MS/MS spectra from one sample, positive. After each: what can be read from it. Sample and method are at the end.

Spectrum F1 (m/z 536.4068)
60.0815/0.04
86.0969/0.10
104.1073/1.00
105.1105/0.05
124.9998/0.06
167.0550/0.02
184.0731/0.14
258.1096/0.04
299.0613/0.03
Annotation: Low-mass fragments fit 104.1073 C5H14NO+, 86.0969 C5H12N+. Possible markers: 104.1073 (choline). Retention time: 12.7 min.

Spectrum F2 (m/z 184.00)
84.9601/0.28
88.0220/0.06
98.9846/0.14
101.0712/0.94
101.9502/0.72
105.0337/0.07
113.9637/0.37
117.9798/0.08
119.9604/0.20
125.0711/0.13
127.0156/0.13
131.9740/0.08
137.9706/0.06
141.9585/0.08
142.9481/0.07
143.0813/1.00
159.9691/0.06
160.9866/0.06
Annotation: No annotation. Retention time: 11.2 min.

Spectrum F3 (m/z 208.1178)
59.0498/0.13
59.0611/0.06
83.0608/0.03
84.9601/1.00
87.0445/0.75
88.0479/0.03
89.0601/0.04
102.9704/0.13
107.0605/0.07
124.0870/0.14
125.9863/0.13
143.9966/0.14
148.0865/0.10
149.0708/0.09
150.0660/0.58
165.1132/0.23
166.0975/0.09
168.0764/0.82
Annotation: Low-mass fragments fit 166.0975 C8H12N3O+, 124.0870 C6H10N3+, 107.0605 C6H7N2+, 87.0445 C4H7O2+, 59.0611 C2H7N2+, 59.0498 C3H7O+. Retention time: 11.9 min.

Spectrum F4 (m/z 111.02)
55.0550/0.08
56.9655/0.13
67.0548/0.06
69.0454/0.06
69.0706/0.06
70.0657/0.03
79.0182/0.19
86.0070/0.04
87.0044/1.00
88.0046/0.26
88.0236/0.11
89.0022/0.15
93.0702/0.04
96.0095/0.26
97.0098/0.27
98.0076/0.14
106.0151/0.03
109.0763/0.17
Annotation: Not annotated. Retention time: 11.2 min.

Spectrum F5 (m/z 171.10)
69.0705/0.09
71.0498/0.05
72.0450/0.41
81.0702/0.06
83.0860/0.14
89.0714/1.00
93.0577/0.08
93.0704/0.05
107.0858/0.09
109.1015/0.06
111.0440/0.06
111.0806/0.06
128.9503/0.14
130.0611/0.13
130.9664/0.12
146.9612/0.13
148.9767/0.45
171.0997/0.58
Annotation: Low-mass fragments fit 111.0806 C7H11O+, 111.0440 C6H7O2+, 109.1015 C8H13+, 107.0858 C8H11+, 81.0702 C6H9+. Retention time: 11.6 min.

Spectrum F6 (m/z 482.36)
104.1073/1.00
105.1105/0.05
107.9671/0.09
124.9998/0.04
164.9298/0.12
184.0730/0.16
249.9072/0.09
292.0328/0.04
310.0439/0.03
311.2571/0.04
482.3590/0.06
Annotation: Low-mass fragments fit 104.1073 C5H14NO+. Possible markers: 104.1073 (choline). Retention time: 12.2 min.

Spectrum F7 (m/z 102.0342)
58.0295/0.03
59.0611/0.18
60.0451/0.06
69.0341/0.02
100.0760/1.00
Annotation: No confident match or formula. Retention time: 12.0 min.

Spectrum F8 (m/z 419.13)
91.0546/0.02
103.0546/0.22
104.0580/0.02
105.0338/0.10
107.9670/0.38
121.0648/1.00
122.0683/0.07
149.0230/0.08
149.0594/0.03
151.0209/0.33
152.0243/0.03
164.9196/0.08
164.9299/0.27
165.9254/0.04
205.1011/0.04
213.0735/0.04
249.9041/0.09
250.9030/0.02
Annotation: Low-mass fragments fit 121.0648 C8H9O+, 103.0546 C8H7+. Retention time: 12.7 min.

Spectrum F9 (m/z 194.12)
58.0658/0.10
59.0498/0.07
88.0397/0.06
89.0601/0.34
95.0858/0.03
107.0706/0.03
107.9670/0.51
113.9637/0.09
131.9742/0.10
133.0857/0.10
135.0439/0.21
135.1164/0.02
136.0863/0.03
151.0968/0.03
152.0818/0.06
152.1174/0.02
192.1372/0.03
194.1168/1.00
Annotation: Low-mass fragments fit 89.0601 C4H9O2+, 59.0498 C3H7O+, 58.0658 C3H8N+. Possible markers: 89.0601 (polyethylene glycol unit). Retention time: 12.8 min.

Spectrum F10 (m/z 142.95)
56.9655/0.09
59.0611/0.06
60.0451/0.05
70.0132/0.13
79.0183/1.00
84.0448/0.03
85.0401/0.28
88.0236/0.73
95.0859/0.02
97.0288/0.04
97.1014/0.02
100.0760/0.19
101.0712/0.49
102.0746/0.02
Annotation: No annotation. Retention time: 11.6 min.

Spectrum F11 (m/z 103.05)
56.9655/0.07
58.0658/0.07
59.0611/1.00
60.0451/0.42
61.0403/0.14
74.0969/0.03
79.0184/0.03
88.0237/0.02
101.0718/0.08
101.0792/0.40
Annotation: Low-mass fragments fit 60.0451 C2H6NO+, 59.0611 C2H7N2+. Retention time: 13.1 min.

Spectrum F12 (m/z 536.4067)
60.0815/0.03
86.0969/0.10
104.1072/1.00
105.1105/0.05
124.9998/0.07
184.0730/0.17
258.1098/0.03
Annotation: Low-mass fragments fit 104.1072 C5H14NO+, 86.0969 C5H12N+. Possible markers: 104.1072 (choline). Retention time: 13.5 min.

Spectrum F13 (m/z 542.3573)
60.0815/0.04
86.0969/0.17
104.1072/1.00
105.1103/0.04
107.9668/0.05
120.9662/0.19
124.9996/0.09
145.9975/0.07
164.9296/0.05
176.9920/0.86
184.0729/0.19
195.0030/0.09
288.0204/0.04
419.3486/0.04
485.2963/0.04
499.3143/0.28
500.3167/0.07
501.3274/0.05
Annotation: Low-mass fragments fit 104.1072 C5H14NO+, 86.0969 C5H12N+. Possible markers: 104.1072 (choline). Retention time: 13.5 min.

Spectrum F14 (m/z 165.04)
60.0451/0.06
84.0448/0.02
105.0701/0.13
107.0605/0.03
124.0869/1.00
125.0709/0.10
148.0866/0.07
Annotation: Low-mass fragments fit 60.0451 C2H6NO+. Retention time: 11.7 min.

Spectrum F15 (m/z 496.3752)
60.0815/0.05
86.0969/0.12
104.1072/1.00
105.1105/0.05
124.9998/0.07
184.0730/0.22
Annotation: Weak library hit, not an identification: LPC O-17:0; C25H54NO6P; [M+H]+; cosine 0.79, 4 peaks. Low-mass fragments fit 104.1072 C5H14NO+, 86.0969 C5H12N+. Possible markers: 104.1072 (choline). Retention time: 12.1 min.

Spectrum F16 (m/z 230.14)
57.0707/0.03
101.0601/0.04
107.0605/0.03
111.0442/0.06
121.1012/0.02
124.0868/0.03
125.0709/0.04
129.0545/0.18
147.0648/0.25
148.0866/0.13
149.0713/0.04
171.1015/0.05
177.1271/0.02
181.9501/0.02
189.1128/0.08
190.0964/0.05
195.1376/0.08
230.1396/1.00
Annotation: Low-mass fragments fit 124.0868 C6H10N3+, 121.1012 C9H13+, 111.0442 C6H7O2+, 107.0605 C6H7N2+, 101.0601 C5H9O2+. Retention time: 13.3 min.

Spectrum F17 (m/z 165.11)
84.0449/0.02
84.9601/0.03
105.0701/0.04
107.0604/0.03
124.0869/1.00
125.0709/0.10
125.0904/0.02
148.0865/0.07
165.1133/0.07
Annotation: Unknown. Retention time: 12.3 min.

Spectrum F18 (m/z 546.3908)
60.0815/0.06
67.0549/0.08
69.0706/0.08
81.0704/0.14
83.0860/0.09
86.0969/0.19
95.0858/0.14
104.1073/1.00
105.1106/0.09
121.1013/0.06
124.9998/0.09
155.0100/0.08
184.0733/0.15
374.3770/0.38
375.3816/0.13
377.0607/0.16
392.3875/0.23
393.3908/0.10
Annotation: Low-mass fragments fit 121.1013 C9H13+, 104.1073 C5H14NO+, 95.0858 C7H11+, 86.0969 C5H12N+, 83.0860 C6H11+, 81.0704 C6H9+, 69.0706 C5H9+, 67.0549 C5H7+, 60.0815 C3H10N+. Possible markers: 104.1073 (choline). Retention time: 13.5 min.

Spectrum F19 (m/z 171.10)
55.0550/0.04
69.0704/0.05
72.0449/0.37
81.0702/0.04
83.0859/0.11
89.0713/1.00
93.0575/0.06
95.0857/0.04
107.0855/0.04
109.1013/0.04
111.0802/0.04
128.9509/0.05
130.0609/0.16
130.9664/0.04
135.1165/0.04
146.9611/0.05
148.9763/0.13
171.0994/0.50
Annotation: Low-mass fragments fit 83.0859 C6H11+. Retention time: 13.5 min.

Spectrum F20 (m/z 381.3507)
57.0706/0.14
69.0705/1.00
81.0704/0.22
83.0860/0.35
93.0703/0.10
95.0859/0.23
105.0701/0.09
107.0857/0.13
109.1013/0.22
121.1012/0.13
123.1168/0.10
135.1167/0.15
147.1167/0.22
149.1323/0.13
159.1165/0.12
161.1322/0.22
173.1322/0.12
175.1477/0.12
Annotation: Low-mass fragments fit 149.1323 C11H17+, 147.1167 C11H15+, 135.1167 C10H15+, 123.1168 C9H15+, 121.1012 C9H13+, 109.1013 C8H13+, 107.0857 C8H11+, 105.0701 C8H9+, 95.0859 C7H11+, 93.0703 C7H9+, 83.0860 C6H11+, 81.0704 C6H9+, 69.0705 C5H9+. Retention time: 13.5 min.

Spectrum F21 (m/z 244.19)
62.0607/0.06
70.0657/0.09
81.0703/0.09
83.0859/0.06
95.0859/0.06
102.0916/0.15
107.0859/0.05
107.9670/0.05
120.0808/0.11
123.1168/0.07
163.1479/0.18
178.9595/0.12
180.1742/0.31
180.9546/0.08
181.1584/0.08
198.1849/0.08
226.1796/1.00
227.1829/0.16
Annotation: Low-mass fragments fit 123.1168 C9H15+, 102.0916 C5H12NO+, 95.0859 C7H11+, 83.0859 C6H11+, 81.0703 C6H9+, 70.0657 C4H8N+, 62.0607 C2H8NO+. Retention time: 12.8 min.

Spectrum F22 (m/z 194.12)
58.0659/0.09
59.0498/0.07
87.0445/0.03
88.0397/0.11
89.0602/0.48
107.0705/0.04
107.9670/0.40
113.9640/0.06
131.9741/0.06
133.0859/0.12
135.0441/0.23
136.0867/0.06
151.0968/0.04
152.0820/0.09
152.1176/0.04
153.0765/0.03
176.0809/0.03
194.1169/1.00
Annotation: Low-mass fragments fit 89.0602 C4H9O2+, 87.0445 C4H7O2+, 59.0498 C3H7O+, 58.0659 C3H8N+. Possible markers: 89.0602 (polyethylene glycol unit). Retention time: 13.6 min.

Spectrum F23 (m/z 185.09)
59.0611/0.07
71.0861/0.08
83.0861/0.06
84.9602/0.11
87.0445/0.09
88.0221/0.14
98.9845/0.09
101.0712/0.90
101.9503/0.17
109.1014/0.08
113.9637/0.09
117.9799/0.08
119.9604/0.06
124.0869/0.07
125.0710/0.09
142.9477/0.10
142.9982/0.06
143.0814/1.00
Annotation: Low-mass fragments fit 143.0814 C6H11N2O2+, 101.0712 C4H9N2O+, 87.0445 C4H7O2+, 59.0611 C2H7N2+. Retention time: 12.2 min.

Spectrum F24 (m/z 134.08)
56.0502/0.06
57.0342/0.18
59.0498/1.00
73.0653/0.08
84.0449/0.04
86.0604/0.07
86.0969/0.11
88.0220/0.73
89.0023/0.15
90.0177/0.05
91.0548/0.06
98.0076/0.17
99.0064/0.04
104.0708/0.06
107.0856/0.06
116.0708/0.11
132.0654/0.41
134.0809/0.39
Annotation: Low-mass fragments fit 132.0654 C5H10NO3+, 116.0708 C5H10NO2+, 104.0708 C4H10NO2+, 86.0969 C5H12N+, 86.0604 C4H8NO+, 73.0653 C4H9O+, 59.0498 C3H7O+, 57.0342 C3H5O+, 56.0502 C3H6N+. Retention time: 12.0 min.

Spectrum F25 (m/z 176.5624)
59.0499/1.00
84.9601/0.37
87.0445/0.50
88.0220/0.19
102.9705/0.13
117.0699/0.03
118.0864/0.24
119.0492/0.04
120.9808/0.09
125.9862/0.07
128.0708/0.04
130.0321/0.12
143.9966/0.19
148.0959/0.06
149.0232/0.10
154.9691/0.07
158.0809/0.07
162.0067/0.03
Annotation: Unknown. Retention time: 12.0 min.

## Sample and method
Species: Nostoc punctiforme
Mass spectrometer: Q Exactive
Preparation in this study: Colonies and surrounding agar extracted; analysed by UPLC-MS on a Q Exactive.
Extract: colony and surrounding agar
Genotype: pks2 knockout
Medium: BG110 agar (no nitrogen)
Strain: ATCC 29133 (PCC 73102)
Title: Nostoc punctiforme ATCC 29133
MassIVE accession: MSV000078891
